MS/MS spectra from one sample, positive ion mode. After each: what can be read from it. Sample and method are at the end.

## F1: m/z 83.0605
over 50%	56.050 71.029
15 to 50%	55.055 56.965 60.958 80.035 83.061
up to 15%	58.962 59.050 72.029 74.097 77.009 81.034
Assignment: Ion formula C4H7N2+; adduct and structure open. A better scan would help confirm this. Much of the strong signal is not assigned to this ion. Retention 4.9 min.

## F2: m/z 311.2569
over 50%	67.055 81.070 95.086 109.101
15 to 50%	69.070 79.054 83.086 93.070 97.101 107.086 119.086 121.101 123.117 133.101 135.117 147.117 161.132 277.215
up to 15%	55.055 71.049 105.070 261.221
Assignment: Ion formula C19H35O3+; adduct and structure open. A better scan would help confirm this. Retention 5.0 min.
Assigned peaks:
- 55.055 = C4H7+
- 67.055 = C5H7+
- 69.070 = C5H9+
- 71.049 = C4H7O+
- 79.054 = C6H7+
- 81.070 = C6H9+
- 83.086 = C6H11+
- 93.070 = C7H9+
- 95.086 = C7H11+
- 97.101 = C7H13+
- 105.070 = C8H9+
- 107.086 = C8H11+
- 109.101 = C8H13+
- 119.086 = C9H11+
- 121.101 = C9H13+
- 123.117 = C9H15+
- 133.101 = C10H13+
- 135.117 = C10H15+
- 147.117 = C11H15+
- 161.132 = C12H17+
- 261.221 = C18H29O+ (loss of CH6O2)
- 277.215 = C18H29O2+ (loss of CH6O)

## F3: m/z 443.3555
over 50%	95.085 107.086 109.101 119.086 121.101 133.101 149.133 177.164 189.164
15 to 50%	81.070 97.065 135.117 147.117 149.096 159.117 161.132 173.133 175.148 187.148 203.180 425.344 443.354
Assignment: C29H47O3+; most likely C29H46O3 as [M+H]+. No structure assigned. A better scan would help confirm this. Retention 5.0 min.
Assigned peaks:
- 81.070 = C6H9+
- 95.085 = C7H11+
- 97.065 = C6H9O+
- 107.086 = C8H11+
- 109.101 = C8H13+
- 119.086 = C9H11+
- 121.101 = C9H13+
- 133.101 = C10H13+
- 135.117 = C10H15+
- 147.117 = C11H15+
- 149.096 = C10H13O+
- 149.133 = C11H17+
- 159.117 = C12H15+
- 161.132 = C12H17+
- 173.133 = C13H17+
- 175.148 = C13H19+
- 177.164 = C13H21+
- 187.148 = C14H19+
- 189.164 = C14H21+
- 203.180 = C15H23+
- 425.344 = C29H45O2+ (loss of H2O)
- 443.354 = C29H47O3+ (precursor)

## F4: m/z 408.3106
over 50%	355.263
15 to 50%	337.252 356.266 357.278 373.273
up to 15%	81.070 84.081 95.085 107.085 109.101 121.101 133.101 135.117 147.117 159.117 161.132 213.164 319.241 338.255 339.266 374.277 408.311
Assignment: [M+NH4]+ of C24H38O4; a weak lead is 7alpha-hydroxy-3-oxo-5beta-cholan-24-oate, CC(CCC(=O)O)C1CCC2C3C(O)CC4CC(=O)CCC4(C)C3CCC12C or something close to it. Class: Steroids and steroid derivatives. Retention 5.0 min.
Chance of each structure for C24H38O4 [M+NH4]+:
- 0.42 7alpha-hydroxy-3-oxo-5beta-cholan-24-oate, CC(CCC(=O)O)C1CCC2C3C(O)CC4CC(=O)CCC4(C)C3CCC12C
- 0.24 12alpha-hydroxy-3-oxo-5beta-cholan-24-oate, CC(CCC(=O)O)C1CCC2C3CCC4CC(=O)CCC4(C)C3CC(O)C12C
- 0.06 3beta-Hydroxy-11-oxo-5beta-cholan-24-oic Acid, CC(CCC(=O)O)C1CCC2C3CCC4CC(O)CCC4(C)C3C(=O)CC12C
- 0.05 CC(CCC(=O)O)C1CCC2C3CC(=O)C4CC(O)CCC4(C)C3CCC12C
- 0.23 other
Assigned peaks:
- 81.070 = C6H9+
- 95.085 = C7H11+
- 107.085 = C8H11+
- 109.101 = C8H13+
- 121.101 = C9H13+
- 133.101 = C10H13+
- 135.117 = C10H15+
- 147.117 = C11H15+
- 159.117 = C12H15+
- 161.132 = C12H17+
- 213.164 = C16H21+
- 319.241 = C24H31+ (loss of H11NO4)
- 337.252 = C24H33O+ (loss of H9NO3)
- 355.263 = C24H35O2+ (loss of 2 H2O + NH3)
- 373.273 = C24H37O3+ (loss of H2O + NH3)
- 408.311 = C24H42NO4+ (precursor)

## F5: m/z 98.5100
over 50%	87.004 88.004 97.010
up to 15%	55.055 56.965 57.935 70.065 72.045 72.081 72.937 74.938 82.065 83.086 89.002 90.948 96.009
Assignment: Unassigned. Retention 5.1 min.

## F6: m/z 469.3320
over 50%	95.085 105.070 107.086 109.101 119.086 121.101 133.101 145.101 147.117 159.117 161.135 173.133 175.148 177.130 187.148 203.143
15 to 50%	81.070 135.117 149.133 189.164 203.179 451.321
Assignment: Losses from the precursor: H2O to 451.321. By mass alone: 173.133 C13H17+, 159.117 C12H15+, 149.133 C11H17+, 147.117 C11H15+, 145.101 C11H13+, 135.117 C10H15+, 133.101 C10H13+, 121.101 C9H13+, 119.086 C9H11+, 109.101 C8H13+, 107.086 C8H11+, 105.070 C8H9+, 95.085 C7H11+, 81.070 C6H9+. Retention 5.1 min.

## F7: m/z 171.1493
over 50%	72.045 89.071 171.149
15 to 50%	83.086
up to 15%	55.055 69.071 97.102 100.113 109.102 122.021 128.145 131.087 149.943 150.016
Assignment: [M+H]+ of C9H18N2O; a weak lead is 3-Cyclohexyl-1,1-dimethylurea, CN(C)C(=O)NC1CCCCC1 or something close to it. Retention 5.1 min.
Chance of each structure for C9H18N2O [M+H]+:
- 0.41 3-Cyclohexyl-1,1-dimethylurea, CN(C)C(=O)NC1CCCCC1
- 0.59 other
Assigned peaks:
- 55.055 = C4H7+
- 69.071 = C5H9+
- 72.045 = C3H6NO+ (loss of C6H13N)
- 83.086 = C6H11+ (loss of C3H8N2O)
- 89.071 = C3H9N2O+ (loss of C6H10)
- 97.102 = C7H13+ (loss of C2H6N2O)
- 100.113 = C6H14N+ (loss of C3H5NO)
- 109.102 = C8H13+ (loss of CH6N2O)
- 171.149 = C9H19N2O+ (precursor)

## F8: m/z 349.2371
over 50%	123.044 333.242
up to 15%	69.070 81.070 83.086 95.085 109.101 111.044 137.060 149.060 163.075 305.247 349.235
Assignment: C21H33O4+; most likely C21H32O4 as [M+H]+. No structure assigned. Retention 5.2 min.
Chance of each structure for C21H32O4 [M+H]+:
- 0.17 O=C(O)CCCCCC=CCCCCCCCc1cc(O)cc(O)c1 (in silico)
- 0.83 other
Assigned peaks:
- 69.070 = C5H9+
- 81.070 = C6H9+
- 95.085 = C7H11+
- 109.101 = C8H13+
- 123.044 = C7H7O2+
- 149.060 = C9H9O2+
- 163.075 = C10H11O2+
- 305.247 = C20H33O2+ (loss of CO2)
- 349.235 = C21H33O4+ (precursor)

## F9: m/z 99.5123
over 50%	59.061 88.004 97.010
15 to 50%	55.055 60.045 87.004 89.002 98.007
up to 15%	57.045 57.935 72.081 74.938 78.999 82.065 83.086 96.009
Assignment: No confident match or formula. Retention 5.2 min.

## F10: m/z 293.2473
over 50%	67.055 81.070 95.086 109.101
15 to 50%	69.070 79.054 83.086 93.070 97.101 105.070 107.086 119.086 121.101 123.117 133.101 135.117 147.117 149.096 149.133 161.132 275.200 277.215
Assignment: A weak lead: FA 18:3 methyl ester, C19H32O2, [M+H]+. Retention 5.2 min.
Assigned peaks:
- 67.055 = C5H7+
- 69.070 = C5H9+
- 79.054 = C6H7+
- 81.070 = C6H9+
- 83.086 = C6H11+
- 93.070 = C7H9+
- 95.086 = C7H11+
- 97.101 = C7H13+
- 105.070 = C8H9+
- 107.086 = C8H11+
- 109.101 = C8H13+
- 119.086 = C9H11+
- 121.101 = C9H13+
- 123.117 = C9H15+
- 133.101 = C10H13+
- 135.117 = C10H15+
- 147.117 = C11H15+
- 149.096 = C10H13O+
- 149.133 = C11H17+
- 161.132 = C12H17+
- 277.215 = C18H29O2+ (loss of CH4)

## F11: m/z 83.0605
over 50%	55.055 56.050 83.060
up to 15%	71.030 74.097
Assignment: Tentative composition C4H7N2+. Retention 5.3 min.
Chance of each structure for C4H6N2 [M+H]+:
- 0.18 Fomepizole, Cc1cn[nH]c1
- 0.07 4-methylimidazole, Cc1cnc[nH]1
- 0.05 1-Methylimidazole, Cn1ccnc1
- 0.04 2-Methylimidazole, Cc1ncc[nH]1
- 0.66 other
Assigned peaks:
- 56.050 = C3H6N+ (loss of HCN)
- 83.060 = C4H7N2+ (precursor)

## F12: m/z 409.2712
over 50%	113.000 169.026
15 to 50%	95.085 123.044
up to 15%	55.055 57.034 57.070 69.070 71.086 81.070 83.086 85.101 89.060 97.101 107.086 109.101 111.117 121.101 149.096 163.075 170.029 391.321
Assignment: C20H42O6P+; most likely C20H41O6P as [M+H]+. No structure assigned. A better scan would help confirm this. Retention 5.4 min.
Chance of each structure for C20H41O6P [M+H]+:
- 0.14 CCCCCCCCCCCCCCCC1OCC(COP(=O)(O)OC)O1 (in silico)
- 0.86 other
Assigned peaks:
- 55.055 = C4H7+
- 57.034 = C3H5O+
- 57.070 = C4H9+
- 69.070 = C5H9+
- 71.086 = C5H11+
- 81.070 = C6H9+
- 83.086 = C6H11+
- 85.101 = C6H13+
- 89.060 = C4H9O2+
- 95.085 = C7H11+
- 97.101 = C7H13+
- 107.086 = C8H11+
- 109.101 = C8H13+
- 111.117 = C8H15+
- 113.000 = CH6O4P+
- 121.101 = C9H13+
- 123.044 = C7H7O2+
- 149.096 = C10H13O+
- 163.075 = C10H11O2+
- 169.026 = C4H10O5P+

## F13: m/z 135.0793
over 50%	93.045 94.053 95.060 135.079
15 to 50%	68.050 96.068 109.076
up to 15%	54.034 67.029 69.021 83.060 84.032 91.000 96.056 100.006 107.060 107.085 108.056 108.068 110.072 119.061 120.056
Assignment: Tentative composition C9H11O+. A better scan would help confirm this. Much of the strong signal is not assigned to this ion. Retention 5.7 min.

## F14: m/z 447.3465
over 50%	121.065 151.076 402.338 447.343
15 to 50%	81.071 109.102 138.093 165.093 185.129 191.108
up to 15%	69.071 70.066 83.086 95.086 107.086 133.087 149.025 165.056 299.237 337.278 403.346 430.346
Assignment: By mass alone: 109.102 C8H13+, 107.086 C8H11+, 95.086 C7H11+, 83.086 C6H11+, 81.071 C6H9+, 70.066 C4H8N+, 69.071 C5H9+. Retention 5.8 min.

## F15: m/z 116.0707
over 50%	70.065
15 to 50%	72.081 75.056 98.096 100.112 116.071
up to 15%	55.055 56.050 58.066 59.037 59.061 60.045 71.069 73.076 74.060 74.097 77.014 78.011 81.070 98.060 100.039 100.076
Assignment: [M+H]+ of C5H9NO2, probably Proline, O=C(O)C1CCCN1. Retention 5.8 min.
Chance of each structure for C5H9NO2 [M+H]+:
- 0.71 Proline, O=C(O)C1CCCN1
- 0.05 2-(prop-1-enylamino)acetic acid, CC=CNCC(=O)O
- 0.24 other
Assigned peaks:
- 55.055 = C4H7+ (loss of CH3NO2)
- 56.050 = C3H6N+ (loss of C2H4O2)
- 58.066 = C3H8N+ (loss of C2H2O2)
- 60.045 = C2H6NO+ (loss of C3H4O)
- 70.065 = C4H8N+ pyrrolinium (proline/pyrrolidine immonium)
- 72.081 = C4H10N+ (loss of CO2)
- 74.060 = C3H8NO+ (loss of C2H2O)
- 100.039 = C4H6NO2+ (loss of CH4)
- 116.071 = C5H10NO2+ (precursor)

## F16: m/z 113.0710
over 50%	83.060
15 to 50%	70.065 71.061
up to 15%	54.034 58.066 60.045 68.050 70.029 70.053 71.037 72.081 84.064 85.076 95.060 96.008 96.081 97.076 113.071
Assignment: C5H9N2O+; most likely C5H8N2O as [M+H]+. No structure assigned. Retention 5.8 min.
Assigned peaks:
- 54.034 = C3H4N+ (loss of C2H5NO)
- 70.029 = C3H4NO+ (loss of C2H5N)
- 70.065 = C4H8N+ (loss of HNCO)
- 71.061 = C3H7N2+ (loss of C2H2O)
- 83.060 = C4H7N2+ (loss of CH2O)
- 85.076 = C4H9N2+ (loss of CO)
- 95.060 = C5H7N2+ (loss of H2O)
- 113.071 = C5H9N2O+ (precursor)

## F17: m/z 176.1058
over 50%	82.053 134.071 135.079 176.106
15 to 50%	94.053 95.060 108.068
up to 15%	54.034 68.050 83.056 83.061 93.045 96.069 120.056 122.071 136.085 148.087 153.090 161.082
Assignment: Not annotated. Retention 5.8 min.

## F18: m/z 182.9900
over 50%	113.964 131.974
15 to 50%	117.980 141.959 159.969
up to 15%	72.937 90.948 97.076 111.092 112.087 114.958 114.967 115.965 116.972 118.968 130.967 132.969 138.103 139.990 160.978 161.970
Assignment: Reads as inorganic or metal-containing ion. Retention 5.8 min.

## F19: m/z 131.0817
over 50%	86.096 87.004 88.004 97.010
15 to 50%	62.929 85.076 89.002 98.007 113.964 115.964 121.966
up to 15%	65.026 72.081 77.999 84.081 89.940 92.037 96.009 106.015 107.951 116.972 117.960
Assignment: Tentative composition C5H11N2O2+. This ion alone may not settle the call. Much of the strong signal is not assigned to this ion. Retention 5.9 min.

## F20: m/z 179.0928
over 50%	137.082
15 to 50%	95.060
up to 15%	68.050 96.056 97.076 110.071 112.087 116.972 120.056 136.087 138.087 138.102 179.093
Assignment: C8H11N4O+; most likely C8H10N4O as [M+H]+. No structure assigned. Retention 5.9 min.
Assigned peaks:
- 68.050 = C4H6N+
- 95.060 = C5H7N2+ (loss of C3H4N2O)
- 96.056 = C4H6N3+ (loss of C4H5NO)
- 110.071 = C5H8N3+ (loss of C3H3NO)
- 112.087 = C5H10N3+ (loss of C3HNO)
- 120.056 = C6H6N3+ (loss of C2H5NO)
- 136.087 = C7H10N3+ (loss of HNCO)
- 137.082 = C6H9N4+ (loss of C2H2O)
- 179.093 = C8H11N4O+ (precursor)

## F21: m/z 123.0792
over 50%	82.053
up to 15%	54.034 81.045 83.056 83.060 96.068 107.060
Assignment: By mass alone: 83.060 C4H7N2+, 81.045 C4H5N2+. Retention 5.9 min.

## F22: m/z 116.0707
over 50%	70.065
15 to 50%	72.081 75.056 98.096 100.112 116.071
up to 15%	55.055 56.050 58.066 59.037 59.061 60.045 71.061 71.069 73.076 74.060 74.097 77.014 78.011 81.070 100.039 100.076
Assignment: [M+H]+ of C5H9NO2, probably Proline, O=C(O)C1CCCN1. Class: Carboxylic acids and derivatives. Retention 5.9 min.
Chance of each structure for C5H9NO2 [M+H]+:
- 0.71 Proline, O=C(O)C1CCCN1
- 0.05 2-(prop-1-enylamino)acetic acid, CC=CNCC(=O)O
- 0.24 other
Assigned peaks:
- 55.055 = C4H7+ (loss of CH3NO2)
- 56.050 = C3H6N+ (loss of C2H4O2)
- 58.066 = C3H8N+ (loss of C2H2O2)
- 60.045 = C2H6NO+ (loss of C3H4O)
- 70.065 = C4H8N+ pyrrolinium (proline/pyrrolidine immonium)
- 72.081 = C4H10N+ (loss of CO2)
- 100.039 = C4H6NO2+ (loss of CH4)
- 116.071 = C5H10NO2+ (precursor)

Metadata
Organism or sample type: Mus musculus
Instrument: Q Exactive
Preparation in this study: Fecal samples extracted and analysed by reversed-phase LC-MS/MS on a Q Exactive in positive mode; features detected and networked with GNPS, m/z 75-1000.
Genotype: Ldlr knockout
Time: age 10 weeks
Method: RPLC positive mode Q Exactive
Medium: high-fat diet
Health: healthy
Material: feces
Treatment: air (control)
Project: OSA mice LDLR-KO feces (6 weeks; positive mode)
